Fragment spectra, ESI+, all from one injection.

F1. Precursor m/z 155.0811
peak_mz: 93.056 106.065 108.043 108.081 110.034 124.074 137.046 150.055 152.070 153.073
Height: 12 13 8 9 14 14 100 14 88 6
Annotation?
Best ion formula, uncertain: C7H11N2O2+. RT = 0.3 min

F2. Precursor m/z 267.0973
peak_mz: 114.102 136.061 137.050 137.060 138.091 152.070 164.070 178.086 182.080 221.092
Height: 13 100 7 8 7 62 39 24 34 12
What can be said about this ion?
Likely formula C12H14N2O5 ([M+H]+, ion C12H15N2O5+). (p = 0.74). RT = 0.3 min.
Peak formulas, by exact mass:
  138.091 C8H12NO+ loss of C4H3NO4
  152.070 C8H10NO2+ loss of C4H5NO3
  178.086 C10H12NO2+ loss of C2H3NO3
  182.080 C9H12NO3+ loss of C3H3NO2
  221.092 C11H13N2O3+ loss of CH2O2

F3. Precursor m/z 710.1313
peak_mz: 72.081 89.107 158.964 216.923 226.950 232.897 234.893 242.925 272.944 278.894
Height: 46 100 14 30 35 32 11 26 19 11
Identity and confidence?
Low-mass fragments fit 89.107 C4H13N2+, 72.081 C4H10N+. No confident formula. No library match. RT = 0.2 min

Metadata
Source given for the study: food metagenome
MS platform: maXis
Method: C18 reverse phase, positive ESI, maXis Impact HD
Extract: ethanol-water (19:1)
Material: tomato cherry tomato sauce
Food source: plant
Title: GFOP - Food - Italy - Italy plate2
Tags: food, Italy
